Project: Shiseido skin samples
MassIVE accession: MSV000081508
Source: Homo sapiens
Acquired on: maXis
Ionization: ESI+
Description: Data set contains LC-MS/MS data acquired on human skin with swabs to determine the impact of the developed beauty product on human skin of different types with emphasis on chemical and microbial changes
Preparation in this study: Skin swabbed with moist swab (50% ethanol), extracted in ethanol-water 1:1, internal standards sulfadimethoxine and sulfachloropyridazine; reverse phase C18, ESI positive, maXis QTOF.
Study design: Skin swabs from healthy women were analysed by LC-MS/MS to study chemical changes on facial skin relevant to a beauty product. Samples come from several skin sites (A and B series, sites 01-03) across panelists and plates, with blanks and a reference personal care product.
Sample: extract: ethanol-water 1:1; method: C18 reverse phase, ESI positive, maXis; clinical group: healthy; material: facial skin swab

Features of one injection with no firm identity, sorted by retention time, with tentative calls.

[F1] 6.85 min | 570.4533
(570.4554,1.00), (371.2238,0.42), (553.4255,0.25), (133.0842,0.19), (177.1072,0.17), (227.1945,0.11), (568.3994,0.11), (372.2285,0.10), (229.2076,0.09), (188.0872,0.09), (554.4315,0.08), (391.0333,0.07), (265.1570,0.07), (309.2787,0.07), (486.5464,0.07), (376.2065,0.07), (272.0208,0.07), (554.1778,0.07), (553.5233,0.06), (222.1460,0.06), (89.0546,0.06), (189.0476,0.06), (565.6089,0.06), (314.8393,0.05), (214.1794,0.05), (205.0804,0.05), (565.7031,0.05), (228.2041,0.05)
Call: Ion formula probably C29H64NO9+. This scan alone may not settle the call.

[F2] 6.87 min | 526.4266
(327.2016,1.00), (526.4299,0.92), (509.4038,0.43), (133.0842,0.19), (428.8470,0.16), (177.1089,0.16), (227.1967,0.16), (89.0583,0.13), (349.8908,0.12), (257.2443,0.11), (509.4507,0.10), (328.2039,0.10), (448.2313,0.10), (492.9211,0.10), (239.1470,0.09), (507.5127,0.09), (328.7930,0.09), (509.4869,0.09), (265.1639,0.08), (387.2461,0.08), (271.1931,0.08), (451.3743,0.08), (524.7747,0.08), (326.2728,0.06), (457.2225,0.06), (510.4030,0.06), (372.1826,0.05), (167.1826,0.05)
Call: Ion formula probably C34H56NO3+.

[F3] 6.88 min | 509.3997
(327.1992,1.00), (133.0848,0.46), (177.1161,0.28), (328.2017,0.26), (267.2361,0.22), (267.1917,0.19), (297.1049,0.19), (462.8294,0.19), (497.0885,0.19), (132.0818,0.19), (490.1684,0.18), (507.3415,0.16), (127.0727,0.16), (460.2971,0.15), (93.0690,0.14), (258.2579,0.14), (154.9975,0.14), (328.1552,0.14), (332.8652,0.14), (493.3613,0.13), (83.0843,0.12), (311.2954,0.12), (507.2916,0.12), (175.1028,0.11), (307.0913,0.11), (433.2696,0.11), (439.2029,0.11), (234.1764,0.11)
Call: Ion formula probably C27H57O8+. This scan alone may not settle the call. Much of the strong signal is not assigned to this ion.

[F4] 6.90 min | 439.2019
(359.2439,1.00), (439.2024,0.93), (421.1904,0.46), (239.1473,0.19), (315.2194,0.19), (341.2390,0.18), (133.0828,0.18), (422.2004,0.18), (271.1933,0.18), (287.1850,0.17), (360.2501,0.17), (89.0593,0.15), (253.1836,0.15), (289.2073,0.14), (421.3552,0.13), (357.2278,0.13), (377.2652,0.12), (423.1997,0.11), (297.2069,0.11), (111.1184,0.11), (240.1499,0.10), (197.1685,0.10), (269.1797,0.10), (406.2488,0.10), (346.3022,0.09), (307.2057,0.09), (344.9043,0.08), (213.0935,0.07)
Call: Mass differences fit H2O to 421.1904, SO3 to 359.2439. Low-mass fragments fit 111.1184 C8H15+, 89.0593 C4H9O2+. Possible markers: 89.0593 (polyethylene glycol unit). No confident formula. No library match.

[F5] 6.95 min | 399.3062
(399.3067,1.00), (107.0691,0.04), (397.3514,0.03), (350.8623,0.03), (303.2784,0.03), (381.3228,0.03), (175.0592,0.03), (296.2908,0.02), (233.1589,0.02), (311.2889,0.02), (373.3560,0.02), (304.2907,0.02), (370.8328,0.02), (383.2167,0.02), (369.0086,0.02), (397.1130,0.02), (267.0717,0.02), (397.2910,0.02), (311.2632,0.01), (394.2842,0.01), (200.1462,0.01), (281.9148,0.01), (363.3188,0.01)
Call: Ion formula probably C21H44NaO5+. Another ion of the same compound would help confirm this.

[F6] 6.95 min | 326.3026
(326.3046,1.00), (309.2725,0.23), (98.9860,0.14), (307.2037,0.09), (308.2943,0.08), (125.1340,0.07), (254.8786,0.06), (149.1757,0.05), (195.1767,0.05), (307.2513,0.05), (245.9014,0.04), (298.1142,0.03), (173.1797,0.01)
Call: Ion formula probably C20H40NO2+. This scan alone may not settle the call.

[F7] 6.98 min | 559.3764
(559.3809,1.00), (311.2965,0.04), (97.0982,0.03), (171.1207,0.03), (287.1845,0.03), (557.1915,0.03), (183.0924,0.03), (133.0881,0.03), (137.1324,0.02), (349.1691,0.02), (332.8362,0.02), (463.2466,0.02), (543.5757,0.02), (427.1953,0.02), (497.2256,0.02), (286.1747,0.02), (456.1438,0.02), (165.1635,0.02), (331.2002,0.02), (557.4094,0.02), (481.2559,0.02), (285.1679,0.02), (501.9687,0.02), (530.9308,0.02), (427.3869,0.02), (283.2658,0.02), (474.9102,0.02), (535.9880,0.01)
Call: Ion formula probably C28H56NaO9+. Another ion of the same compound would help confirm this.

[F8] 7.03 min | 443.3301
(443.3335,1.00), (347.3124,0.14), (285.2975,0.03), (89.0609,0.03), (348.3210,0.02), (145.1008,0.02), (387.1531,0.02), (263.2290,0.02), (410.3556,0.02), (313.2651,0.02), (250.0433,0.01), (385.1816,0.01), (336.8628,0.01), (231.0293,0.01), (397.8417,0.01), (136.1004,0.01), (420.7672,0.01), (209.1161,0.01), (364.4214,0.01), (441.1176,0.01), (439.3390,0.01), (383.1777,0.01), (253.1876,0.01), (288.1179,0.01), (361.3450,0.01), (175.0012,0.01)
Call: Ion formula probably C23H48NaO6+. Another ion of the same compound would help confirm this.

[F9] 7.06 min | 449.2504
(369.2968,1.00) C20H42NaO4+, (370.2983,0.27), (449.2480,0.10), (371.3084,0.05), (306.2774,0.04), (171.1032,0.03), (373.8439,0.03), (402.8522,0.03), (368.9750,0.02), (370.3822,0.02), (341.1440,0.02), (362.2735,0.02), (392.1882,0.02), (308.8818,0.02), (359.2372,0.02)
Call: C20H42NaO7S+; most likely C20H42O7S as [M+Na]+. No structure assigned. This scan alone may not settle the call.
Chance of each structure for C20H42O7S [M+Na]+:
  2-[2-(2-tetradecoxyethoxy)ethoxy]ethyl hydrogen sulfate, CCCCCCCCCCCCCCOCCOCCOCCOS(=O)(=O)O 0.39
  1-[2-(2-dodecoxyethoxy)ethoxy]butan-2-yl hydrogen sulfate, CCCCCCCCCCCCOCCOCCOCC(CC)OS(=O)(=O)O 0.03
  something else 0.58

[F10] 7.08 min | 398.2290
(398.2301,1.00) C24H32NO4+ precursor, (149.0216,0.28) C8H5O3+, (150.0251,0.07), (240.0974,0.07), (296.1249,0.06) C18H18NO3+, (252.0646,0.04), (167.0303,0.04), (233.1190,0.03) C14H17O3+, (369.1938,0.03), (267.0891,0.03), (239.0919,0.03), (268.0938,0.02), (241.1117,0.02), (209.1046,0.02), (224.0695,0.02) C14H10NO2+, (172.9903,0.02), (185.0602,0.02) C12H9O2+, (319.1982,0.02), (225.0773,0.02), (263.0770,0.02), (270.1114,0.02) C16H16NO3+, (117.0699,0.01) C9H9+, (177.1258,0.01) C12H17O+, (379.2463,0.01), (225.0533,0.01) C14H9O3+, (250.0822,0.01), (237.1716,0.01), (213.0575,0.01)
Call: [M+H]+ of C24H31NO4; best candidate, uncertain: Diethylamino hydroxybenzoyl hexyl benzoate, CCCCCCOC(=O)c1ccccc1C(=O)c1ccc(N(CC)CC)cc1O.
Chance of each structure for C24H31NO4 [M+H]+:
  Diethylamino hydroxybenzoyl hexyl benzoate, CCCCCCOC(=O)c1ccccc1C(=O)c1ccc(N(CC)CC)cc1O 0.56
  hexyl 2-[3-(diethylamino)-2-hydroxybenzoyl]benzoate, CCCCCCOC(=O)c1ccccc1C(=O)c1cccc(N(CC)CC)c1O 0.03
  something else 0.41

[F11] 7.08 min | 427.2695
(347.3140,1.00) C20H43O4+, (151.0979,0.51) C6H15O4+, (348.3150,0.25), (320.9514,0.11), (322.9095,0.09), (171.0746,0.09), (89.0598,0.08) C4H9O2+, (127.1469,0.08) C9H19+, (387.1473,0.08), (135.0999,0.07) C6H15O3+, (245.0718,0.07) C7H17O7S+, (349.3252,0.07), (297.2048,0.07) C17H29O4+, (400.1535,0.07), (166.0901,0.06), (409.2757,0.06), (94.9637,0.06), (177.1079,0.06), (365.3404,0.06), (343.2404,0.06), (370.8963,0.05), (386.2216,0.05), (303.2150,0.05) C16H31O5+, (348.1213,0.05), (133.0857,0.04) C6H13O3+, (393.3210,0.04), (408.3540,0.04), (411.4203,0.04)
Call: Tentatively 2-[2-(2-tetradecoxyethoxy)ethoxy]ethyl hydrogen sulfate, CCCCCCCCCCCCCCOCCOCCOCCOS(=O)(=O)O or a related isomer (C20H42O7S, [M+H]+). This scan alone may not settle the call.
Chance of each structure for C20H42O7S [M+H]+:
  2-[2-(2-tetradecoxyethoxy)ethoxy]ethyl hydrogen sulfate, CCCCCCCCCCCCCCOCCOCCOCCOS(=O)(=O)O 0.58
  something else 0.42

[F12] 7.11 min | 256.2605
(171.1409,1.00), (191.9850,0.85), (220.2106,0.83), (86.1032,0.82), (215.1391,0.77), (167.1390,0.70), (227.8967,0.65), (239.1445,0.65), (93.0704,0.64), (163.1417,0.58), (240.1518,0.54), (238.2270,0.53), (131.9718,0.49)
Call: Ion formula probably C16H34NO+. This scan alone may not settle the call. Much of the strong signal is not assigned to this ion.

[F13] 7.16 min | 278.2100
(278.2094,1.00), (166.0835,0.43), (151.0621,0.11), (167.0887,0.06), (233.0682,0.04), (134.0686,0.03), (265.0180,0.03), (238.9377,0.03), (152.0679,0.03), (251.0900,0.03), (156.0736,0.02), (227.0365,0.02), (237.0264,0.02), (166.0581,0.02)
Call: Ion formula C17H28NO2+; adduct and structure open. This scan alone may not settle the call.

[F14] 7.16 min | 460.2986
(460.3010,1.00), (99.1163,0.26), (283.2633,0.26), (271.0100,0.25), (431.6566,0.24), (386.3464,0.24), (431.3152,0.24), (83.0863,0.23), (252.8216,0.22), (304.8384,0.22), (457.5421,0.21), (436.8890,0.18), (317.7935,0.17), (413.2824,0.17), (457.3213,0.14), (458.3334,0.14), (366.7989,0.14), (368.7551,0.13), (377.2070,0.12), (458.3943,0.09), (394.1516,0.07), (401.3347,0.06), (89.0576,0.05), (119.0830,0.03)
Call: Low-mass fragments fit 99.1163 C7H15+, 83.0863 C6H11+. No confident formula. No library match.

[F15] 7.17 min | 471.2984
(391.3408,1.00) C22H47O5+, (195.1194,0.29) C12H19S+, (111.1138,0.11), (392.3373,0.11), (283.2651,0.11) C18H35O2+, (263.8610,0.10), (263.0714,0.09), (420.2407,0.09), (233.0464,0.08), (195.1523,0.08), (393.3477,0.08), (471.2936,0.08) C22H47O8S+ precursor, (198.9869,0.07), (133.0951,0.07), (287.1876,0.07), (446.8148,0.06), (469.3533,0.06), (293.1803,0.06) C14H29O4S+, (140.0692,0.06), (369.3518,0.06), (446.7658,0.05), (235.1266,0.05), (469.3021,0.04), (376.1190,0.04), (182.0287,0.03), (285.2652,0.03), (392.6815,0.02)
Call: Tentatively CCCCCCCCCCCCCCOCCOCCOCCOCCOS(=O)(=O)O or a related isomer (C22H46O8S, [M+H]+). Class: Organic sulfuric acids and derivatives. This scan alone may not settle the call.
Chance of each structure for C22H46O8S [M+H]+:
  CCCCCCCCCCCCCCOCCOCCOCCOCCOS(=O)(=O)O 0.62
  something else 0.38
